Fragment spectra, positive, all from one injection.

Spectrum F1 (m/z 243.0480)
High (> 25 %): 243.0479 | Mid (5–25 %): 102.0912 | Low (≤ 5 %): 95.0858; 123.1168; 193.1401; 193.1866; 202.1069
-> Composition C8H12NaO7+; not identified further. Another ion of the same compound would help confirm this. It comes off at 1.4 min.

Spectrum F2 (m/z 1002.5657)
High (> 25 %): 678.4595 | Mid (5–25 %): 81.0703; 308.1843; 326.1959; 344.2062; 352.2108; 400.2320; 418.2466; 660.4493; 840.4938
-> Neutral losses: C12H20O10 to 678.4595. Low-mass fragments fit 81.0703 C6H9+. It comes off at 5.0 min.

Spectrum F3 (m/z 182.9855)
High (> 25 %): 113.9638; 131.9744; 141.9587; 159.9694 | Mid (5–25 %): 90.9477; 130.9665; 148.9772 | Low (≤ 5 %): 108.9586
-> Likely inorganic or metal-containing ion. It comes off at 2.5 min.

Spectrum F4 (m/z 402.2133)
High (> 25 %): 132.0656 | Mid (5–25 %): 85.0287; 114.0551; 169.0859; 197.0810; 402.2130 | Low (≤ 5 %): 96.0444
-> Candidate ion formulas, none certain: C19H32NO8+ (score 0.88, explains 100%). If C19H32NO8+: peaks explained: 197.0810 C10H13O4+, 169.0859 C9H13O3+, 85.0287 C4H5O2+. It comes off at 4.0 min.

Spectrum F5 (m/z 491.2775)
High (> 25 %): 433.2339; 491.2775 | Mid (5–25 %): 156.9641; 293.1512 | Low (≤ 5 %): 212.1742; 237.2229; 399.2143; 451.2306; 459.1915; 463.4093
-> Candidate ion formulas, none certain: C24H44O8P+ (score 0.19, explains 47%). It comes off at 5.1 min.

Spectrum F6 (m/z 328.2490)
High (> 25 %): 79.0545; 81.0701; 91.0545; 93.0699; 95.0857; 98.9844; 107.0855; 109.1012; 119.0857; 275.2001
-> C18H34NO4+; most likely C18H30O4 as [M+NH4]+. No structure assigned. It comes off at 4.6 min.
Assigned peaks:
  m/z 79.0545 C6H7+
  m/z 81.0701 C6H9+
  m/z 91.0545 C7H7+
  m/z 93.0699 C7H9+
  m/z 95.0857 C7H11+
  m/z 107.0855 C8H11+
  m/z 109.1012 C8H13+
  m/z 119.0857 C9H11+
  m/z 275.2001 C18H27O2+ (loss of 2 H2O + NH3)

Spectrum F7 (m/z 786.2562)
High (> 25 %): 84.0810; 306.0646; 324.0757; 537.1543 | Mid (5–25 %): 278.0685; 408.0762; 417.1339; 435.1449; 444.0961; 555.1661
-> Low-mass fragments fit 84.0810 C5H10N+. It comes off at 2.6 min.

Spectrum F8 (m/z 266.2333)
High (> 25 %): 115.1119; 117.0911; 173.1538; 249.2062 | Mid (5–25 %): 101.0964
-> [M+NH4]+ of C13H28O4, probably Tri(propylene glycol) butyl ether, CCCCOCC(C)OCC(C)OCC(C)O. It comes off at 3.9 min.
Assigned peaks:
  m/z 101.0964 C6H13O+
  m/z 115.1119 C7H15O+
  m/z 117.0911 C6H13O2+
  m/z 173.1538 C10H21O2+ (loss of C3H11NO2)
  m/z 249.2062 C13H29O4+ (loss of NH3)
Ranked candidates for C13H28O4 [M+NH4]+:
  Tri(propylene glycol) butyl ether, CCCCOCC(C)OCC(C)OCC(C)O, p=0.71
  3-[3-(3-butoxypropoxy)propoxy]propan-1-ol, CCCCOCCCOCCCOCCCO, p=0.08
  something else, p=0.21

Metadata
Source: Cucumis melo
Instrument: Q Exactive
Run details: material: stem 1; treatment: Bacillus FZB42
Project: bacterized plants
